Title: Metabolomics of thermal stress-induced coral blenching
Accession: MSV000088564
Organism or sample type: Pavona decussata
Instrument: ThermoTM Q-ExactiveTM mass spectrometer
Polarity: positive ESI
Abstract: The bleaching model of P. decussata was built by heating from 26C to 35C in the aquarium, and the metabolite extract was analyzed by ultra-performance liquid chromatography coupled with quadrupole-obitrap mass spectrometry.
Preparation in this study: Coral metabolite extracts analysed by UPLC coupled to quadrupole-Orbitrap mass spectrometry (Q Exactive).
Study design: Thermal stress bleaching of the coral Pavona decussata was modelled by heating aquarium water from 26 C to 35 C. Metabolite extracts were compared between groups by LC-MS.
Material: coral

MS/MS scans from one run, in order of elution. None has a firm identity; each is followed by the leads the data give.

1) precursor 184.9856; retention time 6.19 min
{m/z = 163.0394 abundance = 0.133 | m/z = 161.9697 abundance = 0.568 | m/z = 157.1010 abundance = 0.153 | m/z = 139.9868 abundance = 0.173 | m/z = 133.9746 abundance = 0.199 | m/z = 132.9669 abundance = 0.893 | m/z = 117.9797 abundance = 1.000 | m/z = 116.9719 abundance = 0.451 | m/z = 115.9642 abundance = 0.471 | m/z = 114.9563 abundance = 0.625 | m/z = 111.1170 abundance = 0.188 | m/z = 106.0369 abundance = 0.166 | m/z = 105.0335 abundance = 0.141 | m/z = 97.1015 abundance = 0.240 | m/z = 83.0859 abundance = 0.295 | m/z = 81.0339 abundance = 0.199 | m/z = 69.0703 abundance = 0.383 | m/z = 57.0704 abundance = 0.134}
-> Reads as inorganic or metal-containing ion. This scan alone may not settle the call. Confidence 0.78.

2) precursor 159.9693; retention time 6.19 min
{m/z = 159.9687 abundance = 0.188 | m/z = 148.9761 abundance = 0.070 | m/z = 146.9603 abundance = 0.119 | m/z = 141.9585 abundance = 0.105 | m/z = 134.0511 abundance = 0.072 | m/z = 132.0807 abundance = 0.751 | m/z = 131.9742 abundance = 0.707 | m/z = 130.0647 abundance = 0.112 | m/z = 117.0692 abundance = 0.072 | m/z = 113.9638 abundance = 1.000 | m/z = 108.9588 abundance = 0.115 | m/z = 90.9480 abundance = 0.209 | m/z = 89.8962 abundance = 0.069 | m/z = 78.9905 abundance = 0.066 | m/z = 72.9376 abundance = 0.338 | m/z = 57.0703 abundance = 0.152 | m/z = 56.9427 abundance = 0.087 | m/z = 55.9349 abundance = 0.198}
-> Reads as inorganic or metal-containing ion. Confidence 0.80.

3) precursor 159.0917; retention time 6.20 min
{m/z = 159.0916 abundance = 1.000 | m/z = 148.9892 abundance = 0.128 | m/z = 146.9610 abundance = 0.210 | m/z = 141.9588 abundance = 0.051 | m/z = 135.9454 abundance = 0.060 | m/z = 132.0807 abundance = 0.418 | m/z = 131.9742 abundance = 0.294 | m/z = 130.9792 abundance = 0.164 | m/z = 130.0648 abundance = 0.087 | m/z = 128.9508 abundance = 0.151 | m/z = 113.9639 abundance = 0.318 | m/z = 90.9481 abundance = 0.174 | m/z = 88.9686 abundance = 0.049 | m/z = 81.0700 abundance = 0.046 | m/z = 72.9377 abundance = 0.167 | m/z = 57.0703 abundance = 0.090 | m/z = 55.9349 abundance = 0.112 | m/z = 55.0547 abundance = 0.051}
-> Ion formula C10H11N2+; adduct and structure open. This scan alone may not settle the call. Much of the strong signal is not assigned to this ion.

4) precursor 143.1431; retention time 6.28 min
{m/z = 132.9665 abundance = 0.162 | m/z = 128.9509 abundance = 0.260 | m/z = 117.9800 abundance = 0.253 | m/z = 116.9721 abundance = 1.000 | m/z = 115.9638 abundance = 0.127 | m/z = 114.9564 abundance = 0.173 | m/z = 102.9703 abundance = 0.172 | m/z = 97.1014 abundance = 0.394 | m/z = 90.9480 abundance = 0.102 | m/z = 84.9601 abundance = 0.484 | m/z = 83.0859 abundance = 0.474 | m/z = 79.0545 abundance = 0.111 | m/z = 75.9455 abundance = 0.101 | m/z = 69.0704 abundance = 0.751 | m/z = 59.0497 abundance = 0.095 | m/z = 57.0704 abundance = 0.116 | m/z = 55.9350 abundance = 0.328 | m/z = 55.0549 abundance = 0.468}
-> Likely formula C9H18O ([M+H]+, ion C9H19O+). Much of the strong signal is not assigned to this ion.

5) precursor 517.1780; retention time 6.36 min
{m/z = 499.1681 abundance = 0.253 id = C20H27N4O11+ loss of H2O | m/z = 471.1713 abundance = 0.691 id = C19H27N4O10+ loss of CH2O2 | m/z = 454.1470 abundance = 0.214 id = C19H24N3O10+ loss of CH5NO2 | m/z = 453.1609 abundance = 0.310 id = C19H25N4O9+ loss of CH2O2 + H2O | m/z = 388.1354 abundance = 0.251 id = C15H22N3O9+ | m/z = 342.1293 abundance = 0.314 id = C14H20N3O7+ | m/z = 325.1023 abundance = 0.313 | m/z = 276.1175 abundance = 0.197 | m/z = 259.0922 abundance = 0.846 id = C10H15N2O6+ | m/z = 241.0817 abundance = 0.550 id = C10H13N2O5+ | m/z = 214.0707 abundance = 0.190 id = C9H12NO5+ | m/z = 213.0872 abundance = 0.709 id = C9H13N2O4+ | m/z = 196.0603 abundance = 0.465 id = C9H10NO4+ | m/z = 168.0657 abundance = 0.383 id = C8H10NO3+ | m/z = 147.0763 abundance = 0.562 id = C5H11N2O3+ | m/z = 130.0500 abundance = 1.000 id = C5H8NO3+ | m/z = 102.0552 abundance = 0.385 id = C4H8NO2+ | m/z = 84.0449 abundance = 0.200 id = C4H6NO+}
-> Ion formula probably C20H29N4O12+. Likely class: Carboxylic acids and derivatives. Confidence 0.80.

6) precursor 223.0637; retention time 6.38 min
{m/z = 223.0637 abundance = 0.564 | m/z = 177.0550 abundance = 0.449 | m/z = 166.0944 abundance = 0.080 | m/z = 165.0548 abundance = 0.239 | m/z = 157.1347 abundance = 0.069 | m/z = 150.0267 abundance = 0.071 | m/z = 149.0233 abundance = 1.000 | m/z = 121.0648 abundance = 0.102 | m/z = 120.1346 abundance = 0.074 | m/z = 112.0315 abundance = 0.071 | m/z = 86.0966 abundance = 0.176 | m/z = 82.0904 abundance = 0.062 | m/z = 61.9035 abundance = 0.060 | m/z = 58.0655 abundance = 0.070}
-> Low-mass fragments fit 121.0648 C8H9O+, 58.0655 C3H8N+.

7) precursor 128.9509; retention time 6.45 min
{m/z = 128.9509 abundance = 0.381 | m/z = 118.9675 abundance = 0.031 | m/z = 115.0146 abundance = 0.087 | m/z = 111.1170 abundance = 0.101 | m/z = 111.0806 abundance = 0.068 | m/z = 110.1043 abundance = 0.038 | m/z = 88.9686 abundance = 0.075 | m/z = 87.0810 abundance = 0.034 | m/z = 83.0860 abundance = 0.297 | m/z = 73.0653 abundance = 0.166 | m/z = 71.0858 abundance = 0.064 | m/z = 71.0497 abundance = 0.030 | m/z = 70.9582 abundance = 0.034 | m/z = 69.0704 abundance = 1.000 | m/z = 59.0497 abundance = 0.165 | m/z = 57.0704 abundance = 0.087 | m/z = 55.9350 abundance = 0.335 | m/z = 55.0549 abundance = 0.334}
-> Unassigned.

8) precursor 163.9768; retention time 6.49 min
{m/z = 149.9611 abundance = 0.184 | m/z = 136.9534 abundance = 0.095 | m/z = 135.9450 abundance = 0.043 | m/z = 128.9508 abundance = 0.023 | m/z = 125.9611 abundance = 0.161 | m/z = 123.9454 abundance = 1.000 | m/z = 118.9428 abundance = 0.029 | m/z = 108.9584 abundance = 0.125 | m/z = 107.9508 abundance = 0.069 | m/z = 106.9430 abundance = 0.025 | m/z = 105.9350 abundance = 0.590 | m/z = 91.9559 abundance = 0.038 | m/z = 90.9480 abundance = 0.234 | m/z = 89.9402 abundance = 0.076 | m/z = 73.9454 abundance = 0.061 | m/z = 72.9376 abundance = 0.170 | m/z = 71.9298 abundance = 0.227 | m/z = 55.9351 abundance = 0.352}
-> Reads as inorganic or metal-containing ion. Confidence 0.80.

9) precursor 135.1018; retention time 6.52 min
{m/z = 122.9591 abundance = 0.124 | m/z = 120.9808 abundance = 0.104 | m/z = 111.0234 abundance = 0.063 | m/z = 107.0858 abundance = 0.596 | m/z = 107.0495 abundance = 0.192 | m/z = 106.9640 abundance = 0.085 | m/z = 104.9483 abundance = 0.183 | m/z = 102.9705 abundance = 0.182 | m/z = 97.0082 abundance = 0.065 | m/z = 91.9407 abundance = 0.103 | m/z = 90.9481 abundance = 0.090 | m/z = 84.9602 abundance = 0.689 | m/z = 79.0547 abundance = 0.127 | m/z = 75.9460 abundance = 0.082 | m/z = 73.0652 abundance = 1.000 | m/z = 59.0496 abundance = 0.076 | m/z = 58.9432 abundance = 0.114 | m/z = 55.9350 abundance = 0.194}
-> Likely formula C6H14O3 ([M+H]+, ion C6H15O3+). Much of the strong signal is not assigned to this ion.

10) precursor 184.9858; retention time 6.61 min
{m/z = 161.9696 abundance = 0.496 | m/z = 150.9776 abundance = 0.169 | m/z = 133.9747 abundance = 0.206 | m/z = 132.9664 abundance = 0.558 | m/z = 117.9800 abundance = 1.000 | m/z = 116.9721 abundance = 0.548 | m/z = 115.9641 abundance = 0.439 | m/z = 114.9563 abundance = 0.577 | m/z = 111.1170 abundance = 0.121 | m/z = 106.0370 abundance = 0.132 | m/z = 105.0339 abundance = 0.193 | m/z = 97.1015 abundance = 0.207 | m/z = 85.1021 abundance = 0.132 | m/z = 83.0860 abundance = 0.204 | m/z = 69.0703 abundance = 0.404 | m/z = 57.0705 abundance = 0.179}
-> Reads as inorganic or metal-containing ion. Confidence 0.80.

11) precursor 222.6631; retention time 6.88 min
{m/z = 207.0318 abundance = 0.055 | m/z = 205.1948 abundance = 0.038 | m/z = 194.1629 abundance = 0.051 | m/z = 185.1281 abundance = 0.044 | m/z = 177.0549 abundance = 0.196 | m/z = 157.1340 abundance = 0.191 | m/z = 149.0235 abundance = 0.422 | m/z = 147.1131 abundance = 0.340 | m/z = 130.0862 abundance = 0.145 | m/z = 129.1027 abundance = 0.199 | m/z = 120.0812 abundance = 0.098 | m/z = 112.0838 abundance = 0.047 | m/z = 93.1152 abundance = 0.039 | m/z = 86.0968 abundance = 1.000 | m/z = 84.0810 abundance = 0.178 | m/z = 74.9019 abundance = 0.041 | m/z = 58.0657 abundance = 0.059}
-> Unknown.

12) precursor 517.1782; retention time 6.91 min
{m/z = 517.1770 abundance = 0.225 id = C20H29N4O12+ (precursor) | m/z = 499.1678 abundance = 0.371 id = C20H27N4O11+ loss of H2O | m/z = 471.1723 abundance = 0.837 id = C19H27N4O10+ loss of CH2O2 | m/z = 454.1445 abundance = 0.238 | m/z = 453.1606 abundance = 0.340 id = C16H27N3O12+• | m/z = 388.1343 abundance = 0.325 id = C15H22N3O9+ | m/z = 342.1288 abundance = 0.306 | m/z = 325.1028 abundance = 0.311 id = C14H17N2O7+ | m/z = 276.1200 abundance = 0.220 id = C10H18N3O6+ | m/z = 259.0923 abundance = 0.955 id = C10H15N2O6+ | m/z = 241.0816 abundance = 0.680 id = C10H13N2O5+ | m/z = 213.0869 abundance = 0.745 id = C9H13N2O4+ | m/z = 196.0602 abundance = 0.473 id = C9H10NO4+ | m/z = 168.0656 abundance = 0.473 id = C8H10NO3+ | m/z = 147.0763 abundance = 0.542 id = C5H11N2O3+ | m/z = 130.0499 abundance = 1.000 id = C5H8NO3+ | m/z = 102.0552 abundance = 0.314 id = C4H8NO2+ | m/z = 84.0447 abundance = 0.253 id = C4H6NO+}
-> Ion formula probably C20H29N4O12+. Likely class: Carboxylic acids and derivatives. Confidence 0.80.

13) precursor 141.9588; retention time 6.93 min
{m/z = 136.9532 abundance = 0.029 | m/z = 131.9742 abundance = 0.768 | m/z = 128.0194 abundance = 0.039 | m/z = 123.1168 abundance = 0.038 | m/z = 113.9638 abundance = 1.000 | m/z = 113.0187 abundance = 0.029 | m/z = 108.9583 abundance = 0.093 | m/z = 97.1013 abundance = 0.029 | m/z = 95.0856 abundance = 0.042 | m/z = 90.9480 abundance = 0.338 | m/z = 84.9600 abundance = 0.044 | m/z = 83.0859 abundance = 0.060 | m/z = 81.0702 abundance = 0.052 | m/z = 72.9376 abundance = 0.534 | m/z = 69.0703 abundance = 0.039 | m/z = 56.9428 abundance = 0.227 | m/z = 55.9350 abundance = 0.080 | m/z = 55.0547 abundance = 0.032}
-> Reads as inorganic or metal-containing ion. Confidence 0.80.

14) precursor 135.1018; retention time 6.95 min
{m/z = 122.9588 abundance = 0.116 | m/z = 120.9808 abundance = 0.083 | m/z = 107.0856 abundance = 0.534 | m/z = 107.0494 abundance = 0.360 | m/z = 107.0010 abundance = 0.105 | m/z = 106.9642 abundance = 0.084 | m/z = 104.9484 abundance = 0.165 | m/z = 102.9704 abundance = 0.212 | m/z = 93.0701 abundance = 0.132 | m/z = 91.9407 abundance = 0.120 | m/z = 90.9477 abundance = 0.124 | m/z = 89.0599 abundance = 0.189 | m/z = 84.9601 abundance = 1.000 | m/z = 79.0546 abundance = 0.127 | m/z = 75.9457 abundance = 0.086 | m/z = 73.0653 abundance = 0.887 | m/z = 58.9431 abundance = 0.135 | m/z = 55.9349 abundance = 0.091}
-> Likely formula C6H14O3 ([M+H]+, ion C6H15O3+). Much of the strong signal is not assigned to this ion.

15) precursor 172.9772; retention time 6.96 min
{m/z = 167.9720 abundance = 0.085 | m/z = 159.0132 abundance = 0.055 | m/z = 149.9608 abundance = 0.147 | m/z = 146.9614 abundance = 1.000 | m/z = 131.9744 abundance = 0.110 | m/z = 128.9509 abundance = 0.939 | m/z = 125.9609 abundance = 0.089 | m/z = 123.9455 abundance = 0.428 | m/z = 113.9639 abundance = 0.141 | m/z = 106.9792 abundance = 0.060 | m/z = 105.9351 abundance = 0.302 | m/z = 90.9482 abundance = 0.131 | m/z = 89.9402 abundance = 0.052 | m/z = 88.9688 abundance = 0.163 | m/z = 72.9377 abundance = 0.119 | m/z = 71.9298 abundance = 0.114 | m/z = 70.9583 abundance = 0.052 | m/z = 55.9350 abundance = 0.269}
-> Reads as inorganic or metal-containing ion. Confidence 0.80.

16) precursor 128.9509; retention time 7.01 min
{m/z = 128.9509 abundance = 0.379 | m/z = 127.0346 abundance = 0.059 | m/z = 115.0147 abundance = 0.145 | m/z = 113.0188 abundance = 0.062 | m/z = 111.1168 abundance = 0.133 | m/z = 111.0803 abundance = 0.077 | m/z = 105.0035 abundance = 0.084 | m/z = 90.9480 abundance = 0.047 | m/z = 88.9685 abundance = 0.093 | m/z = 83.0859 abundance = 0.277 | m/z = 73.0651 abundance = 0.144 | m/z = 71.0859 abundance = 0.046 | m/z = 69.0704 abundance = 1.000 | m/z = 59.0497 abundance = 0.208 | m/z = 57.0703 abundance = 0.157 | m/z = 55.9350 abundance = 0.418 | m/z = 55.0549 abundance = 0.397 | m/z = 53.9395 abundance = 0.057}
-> Unassigned.

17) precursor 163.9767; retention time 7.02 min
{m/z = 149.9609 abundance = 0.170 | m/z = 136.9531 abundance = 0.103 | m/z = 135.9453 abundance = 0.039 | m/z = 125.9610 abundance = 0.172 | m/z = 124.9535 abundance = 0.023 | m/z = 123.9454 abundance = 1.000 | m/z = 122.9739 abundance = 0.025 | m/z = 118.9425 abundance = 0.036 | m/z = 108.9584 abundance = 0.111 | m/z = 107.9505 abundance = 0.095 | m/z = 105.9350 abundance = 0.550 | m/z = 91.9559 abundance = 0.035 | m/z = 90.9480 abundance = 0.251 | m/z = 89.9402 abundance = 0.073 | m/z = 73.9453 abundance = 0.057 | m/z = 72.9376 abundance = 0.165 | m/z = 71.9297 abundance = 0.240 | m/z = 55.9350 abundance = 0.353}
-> Reads as inorganic or metal-containing ion. Confidence 0.80.

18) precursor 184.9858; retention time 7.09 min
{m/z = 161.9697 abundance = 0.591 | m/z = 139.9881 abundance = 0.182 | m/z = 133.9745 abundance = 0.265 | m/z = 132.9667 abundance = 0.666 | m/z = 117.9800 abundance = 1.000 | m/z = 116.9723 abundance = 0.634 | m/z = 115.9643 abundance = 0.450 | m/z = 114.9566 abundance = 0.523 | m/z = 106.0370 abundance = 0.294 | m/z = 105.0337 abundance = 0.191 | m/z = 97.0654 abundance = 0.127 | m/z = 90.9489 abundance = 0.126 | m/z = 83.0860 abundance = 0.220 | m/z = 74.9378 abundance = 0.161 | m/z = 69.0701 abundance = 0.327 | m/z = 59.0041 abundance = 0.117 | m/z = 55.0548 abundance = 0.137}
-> Reads as inorganic or metal-containing ion. Confidence 0.80.

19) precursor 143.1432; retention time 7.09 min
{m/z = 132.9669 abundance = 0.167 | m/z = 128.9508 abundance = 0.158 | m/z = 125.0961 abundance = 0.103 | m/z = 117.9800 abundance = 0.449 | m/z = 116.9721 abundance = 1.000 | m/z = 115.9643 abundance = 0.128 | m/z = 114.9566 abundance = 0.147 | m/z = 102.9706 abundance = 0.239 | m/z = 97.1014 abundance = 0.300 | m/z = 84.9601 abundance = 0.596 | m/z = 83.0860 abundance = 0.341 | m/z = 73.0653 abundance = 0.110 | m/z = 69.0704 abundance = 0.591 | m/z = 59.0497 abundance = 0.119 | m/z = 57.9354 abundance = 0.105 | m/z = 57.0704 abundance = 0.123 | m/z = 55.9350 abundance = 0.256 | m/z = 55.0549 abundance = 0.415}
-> Likely formula C9H18O ([M+H]+, ion C9H19O+). Much of the strong signal is not assigned to this ion.

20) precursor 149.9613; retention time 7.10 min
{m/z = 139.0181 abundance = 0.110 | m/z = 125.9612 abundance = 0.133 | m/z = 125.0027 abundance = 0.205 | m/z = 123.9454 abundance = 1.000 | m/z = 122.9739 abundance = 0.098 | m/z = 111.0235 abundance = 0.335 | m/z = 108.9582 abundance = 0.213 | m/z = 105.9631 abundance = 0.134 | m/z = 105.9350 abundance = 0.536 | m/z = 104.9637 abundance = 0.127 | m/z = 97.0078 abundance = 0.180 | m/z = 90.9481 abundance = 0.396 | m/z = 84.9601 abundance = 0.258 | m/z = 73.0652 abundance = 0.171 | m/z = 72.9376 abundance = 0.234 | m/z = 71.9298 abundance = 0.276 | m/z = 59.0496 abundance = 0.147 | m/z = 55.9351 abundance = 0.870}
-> Reads as inorganic or metal-containing ion. Confidence 0.80.

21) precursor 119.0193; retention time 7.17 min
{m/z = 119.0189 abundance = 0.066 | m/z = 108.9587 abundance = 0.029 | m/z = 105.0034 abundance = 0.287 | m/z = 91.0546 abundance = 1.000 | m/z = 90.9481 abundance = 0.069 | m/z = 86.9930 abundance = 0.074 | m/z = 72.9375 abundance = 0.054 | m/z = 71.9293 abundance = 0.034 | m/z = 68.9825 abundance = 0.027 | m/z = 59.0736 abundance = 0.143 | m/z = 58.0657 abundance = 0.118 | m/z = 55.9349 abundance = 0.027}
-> Reads as magnesium adduct ion (MgC2H7O4+). Confidence 0.75.

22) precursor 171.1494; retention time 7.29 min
{m/z = 171.1492 abundance = 1.000 id = C9H19N2O+ (precursor) | m/z = 153.1273 abundance = 0.012 | m/z = 144.9662 abundance = 0.029 | m/z = 126.9558 abundance = 0.019 | m/z = 125.1325 abundance = 0.018 | m/z = 121.9498 abundance = 0.016 | m/z = 111.0805 abundance = 0.019 | m/z = 109.1010 abundance = 0.012 | m/z = 97.1015 abundance = 0.025 id = C7H13+ loss of C2H6N2O | m/z = 95.0857 abundance = 0.015 | m/z = 93.0700 abundance = 0.014 | m/z = 89.0713 abundance = 0.549 id = C3H9N2O+ loss of C6H10 | m/z = 84.9599 abundance = 0.013 | m/z = 83.0859 abundance = 0.111 id = C6H11+ loss of C3H8N2O | m/z = 72.0449 abundance = 0.276 id = C3H6NO+ loss of C6H13N | m/z = 69.0704 abundance = 0.102 id = C5H9+ | m/z = 57.0705 abundance = 0.014 | m/z = 55.0548 abundance = 0.036 id = C4H7+}
-> [M+H]+ of C9H18N2O; best candidate, uncertain: 3-Cyclohexyl-1,1-dimethylurea, CN(C)C(=O)NC1CCCCC1. Confidence 0.62.
Candidates for C9H18N2O [M+H]+, with the chance of each: 3-Cyclohexyl-1,1-dimethylurea, CN(C)C(=O)NC1CCCCC1, p=62%; none of these, p=38%

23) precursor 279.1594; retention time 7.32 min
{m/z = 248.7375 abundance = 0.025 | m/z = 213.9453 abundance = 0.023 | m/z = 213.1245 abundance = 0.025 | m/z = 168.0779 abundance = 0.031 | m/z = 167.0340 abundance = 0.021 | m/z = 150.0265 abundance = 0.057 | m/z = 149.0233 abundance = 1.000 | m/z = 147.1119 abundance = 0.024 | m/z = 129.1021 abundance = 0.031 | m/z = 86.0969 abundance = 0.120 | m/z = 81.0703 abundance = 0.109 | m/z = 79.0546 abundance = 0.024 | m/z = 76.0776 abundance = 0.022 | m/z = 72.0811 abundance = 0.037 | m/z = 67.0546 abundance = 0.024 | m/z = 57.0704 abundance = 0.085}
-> Low-mass fragments fit 86.0969 C5H12N+, 81.0703 C6H9+, 57.0704 C4H9+.

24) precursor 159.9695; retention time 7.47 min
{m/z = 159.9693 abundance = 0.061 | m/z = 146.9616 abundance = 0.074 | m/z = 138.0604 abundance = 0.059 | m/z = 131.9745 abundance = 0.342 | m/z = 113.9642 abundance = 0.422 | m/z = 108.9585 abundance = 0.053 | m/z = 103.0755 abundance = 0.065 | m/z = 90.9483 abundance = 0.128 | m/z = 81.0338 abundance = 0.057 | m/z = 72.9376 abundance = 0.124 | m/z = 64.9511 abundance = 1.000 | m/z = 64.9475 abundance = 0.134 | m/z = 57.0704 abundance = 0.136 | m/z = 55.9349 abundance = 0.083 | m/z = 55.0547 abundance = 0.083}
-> Reads as inorganic or metal-containing ion. Confidence 0.65.

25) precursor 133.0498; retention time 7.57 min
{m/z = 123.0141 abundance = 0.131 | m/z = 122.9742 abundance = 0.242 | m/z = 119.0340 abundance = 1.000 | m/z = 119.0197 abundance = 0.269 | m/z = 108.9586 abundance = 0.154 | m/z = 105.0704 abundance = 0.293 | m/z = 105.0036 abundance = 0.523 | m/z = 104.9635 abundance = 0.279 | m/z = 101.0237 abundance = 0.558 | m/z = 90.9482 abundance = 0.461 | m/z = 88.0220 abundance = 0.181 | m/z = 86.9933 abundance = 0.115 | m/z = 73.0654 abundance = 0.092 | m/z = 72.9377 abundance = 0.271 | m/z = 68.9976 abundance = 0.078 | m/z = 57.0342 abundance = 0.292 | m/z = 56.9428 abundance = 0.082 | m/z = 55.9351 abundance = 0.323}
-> Likely formula C5H8O4 ([M+H]+, ion C5H9O4+). Much of the strong signal is not assigned to this ion.
